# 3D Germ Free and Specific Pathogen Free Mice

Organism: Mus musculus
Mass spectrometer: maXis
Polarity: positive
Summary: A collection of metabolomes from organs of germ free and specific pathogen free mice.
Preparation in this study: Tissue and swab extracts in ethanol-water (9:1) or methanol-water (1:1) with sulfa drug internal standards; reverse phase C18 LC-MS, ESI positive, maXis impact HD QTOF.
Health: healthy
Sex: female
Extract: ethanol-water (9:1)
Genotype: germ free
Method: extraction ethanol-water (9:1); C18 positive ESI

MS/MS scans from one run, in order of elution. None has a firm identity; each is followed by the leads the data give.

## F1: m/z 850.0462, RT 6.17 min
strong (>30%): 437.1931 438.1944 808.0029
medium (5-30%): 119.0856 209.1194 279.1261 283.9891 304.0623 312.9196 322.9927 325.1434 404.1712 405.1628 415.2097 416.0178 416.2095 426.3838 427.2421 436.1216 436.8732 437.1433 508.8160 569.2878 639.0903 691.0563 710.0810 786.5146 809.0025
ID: Neutral losses: C3H6 to 808.0029. By mass alone: 119.0856 C9H11+. Formula: undetermined. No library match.

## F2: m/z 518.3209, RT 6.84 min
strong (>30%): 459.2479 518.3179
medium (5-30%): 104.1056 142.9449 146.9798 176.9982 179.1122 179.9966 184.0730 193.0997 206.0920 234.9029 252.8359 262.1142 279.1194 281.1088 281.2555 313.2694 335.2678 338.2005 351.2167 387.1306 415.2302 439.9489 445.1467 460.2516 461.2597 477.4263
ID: Probably LPC 16:0, C24H50NO7P, as [M+Na]+.

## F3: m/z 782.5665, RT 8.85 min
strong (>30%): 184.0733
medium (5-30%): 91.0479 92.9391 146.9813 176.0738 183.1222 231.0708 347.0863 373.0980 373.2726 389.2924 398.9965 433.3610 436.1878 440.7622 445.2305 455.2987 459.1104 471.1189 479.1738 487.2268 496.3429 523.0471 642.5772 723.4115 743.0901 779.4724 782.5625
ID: Probably PC 36:4, C44H80NO8P, as [M+H]+. (p = 0.75).
Fragment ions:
m/z 782.5625 precursor
m/z 496.3429 C24H51NO7P+
m/z 373.2726 C24H37O3+
m/z 184.0733 C5H15NO4P+

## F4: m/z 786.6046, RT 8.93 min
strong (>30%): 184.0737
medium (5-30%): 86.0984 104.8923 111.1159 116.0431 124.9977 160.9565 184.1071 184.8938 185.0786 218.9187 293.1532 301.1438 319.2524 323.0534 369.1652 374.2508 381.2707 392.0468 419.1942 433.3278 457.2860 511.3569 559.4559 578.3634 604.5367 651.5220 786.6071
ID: The ion is C44H85NO8P+. This scan alone may not settle the call.

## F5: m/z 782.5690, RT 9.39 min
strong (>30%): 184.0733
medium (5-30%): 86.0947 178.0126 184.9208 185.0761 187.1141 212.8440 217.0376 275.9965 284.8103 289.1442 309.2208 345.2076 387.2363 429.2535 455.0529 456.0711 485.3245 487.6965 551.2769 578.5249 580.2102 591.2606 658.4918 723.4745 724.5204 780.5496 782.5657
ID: Probably PC 36:4, C44H80NO8P, as [M+H]+. (p = 0.75).
Fragment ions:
m/z 782.5657 precursor
m/z 578.5249 C33H73NO4P+
m/z 485.3245 C23H50O8P+
m/z 429.2535 C26H38O3P+
m/z 345.2076 C21H29O4+
m/z 289.1442 C17H21O4+
m/z 184.0733 C5H15NO4P+

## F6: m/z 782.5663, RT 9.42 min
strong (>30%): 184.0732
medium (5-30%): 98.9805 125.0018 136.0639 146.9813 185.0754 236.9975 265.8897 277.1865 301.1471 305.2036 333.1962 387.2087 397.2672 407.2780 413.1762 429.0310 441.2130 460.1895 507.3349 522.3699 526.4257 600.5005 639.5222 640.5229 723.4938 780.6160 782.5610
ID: Probably PC 36:4, C44H80NO8P, as [M+H]+. (p = 0.90).
Fragment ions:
m/z 782.5610 precursor
m/z 723.4938 C41H72O8P+ (loss of C3H9N)
m/z 600.5005 C38H66NO4+ (loss of C6H15O4P)
m/z 522.3699 C30H53NO4P+
m/z 407.2780 C24H39O5+
m/z 184.0732 C5H15NO4P+

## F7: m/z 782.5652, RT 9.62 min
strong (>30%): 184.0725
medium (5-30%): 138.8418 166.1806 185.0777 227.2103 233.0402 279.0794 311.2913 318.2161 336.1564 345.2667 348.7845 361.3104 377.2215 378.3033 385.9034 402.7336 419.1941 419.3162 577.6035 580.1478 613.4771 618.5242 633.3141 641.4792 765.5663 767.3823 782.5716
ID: Tentatively the lipid PC 36:4 (C44H80NO8P, [M+H]+). (p = 0.65).
Fragment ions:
m/z 782.5716 precursor
m/z 613.4771 C32H70O8P+ (loss of C12H11N)
m/z 419.3162 C26H43O4+
m/z 361.3104 C24H41O2+
m/z 345.2667 C22H35NO2+•
m/z 336.1564 C14H27NO6P+
m/z 184.0725 C5H15NO4P+

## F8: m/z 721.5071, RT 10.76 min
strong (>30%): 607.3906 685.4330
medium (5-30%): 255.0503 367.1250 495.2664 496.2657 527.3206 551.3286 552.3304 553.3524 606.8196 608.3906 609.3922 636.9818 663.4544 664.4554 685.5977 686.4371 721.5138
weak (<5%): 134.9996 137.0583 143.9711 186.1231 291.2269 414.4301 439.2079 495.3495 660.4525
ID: Best ion formula, uncertain: C44H70N2O4P+. This ion alone may not settle the call.

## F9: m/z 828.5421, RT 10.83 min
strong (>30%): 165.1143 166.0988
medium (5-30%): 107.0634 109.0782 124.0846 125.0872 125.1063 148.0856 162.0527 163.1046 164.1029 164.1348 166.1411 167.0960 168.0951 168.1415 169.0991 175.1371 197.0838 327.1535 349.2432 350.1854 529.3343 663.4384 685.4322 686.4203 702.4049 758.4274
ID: Formula: undetermined. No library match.

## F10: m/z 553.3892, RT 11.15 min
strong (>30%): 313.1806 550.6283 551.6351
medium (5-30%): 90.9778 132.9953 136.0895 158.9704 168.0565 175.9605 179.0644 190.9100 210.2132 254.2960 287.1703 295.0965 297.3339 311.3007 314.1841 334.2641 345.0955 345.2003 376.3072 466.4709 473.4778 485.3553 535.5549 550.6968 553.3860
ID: Best ion formula, uncertain: C33H54NaO5+. This scan alone may not settle the call. Much of the strong signal is not assigned to this ion.

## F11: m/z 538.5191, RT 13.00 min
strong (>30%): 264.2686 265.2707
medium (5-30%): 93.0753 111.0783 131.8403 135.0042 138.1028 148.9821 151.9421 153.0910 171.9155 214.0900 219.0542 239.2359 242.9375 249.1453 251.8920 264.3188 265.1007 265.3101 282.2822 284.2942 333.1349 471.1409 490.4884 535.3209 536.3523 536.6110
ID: Tentatively the lipid Cer 34:1;O2 (C34H67NO3, [M+H]+).
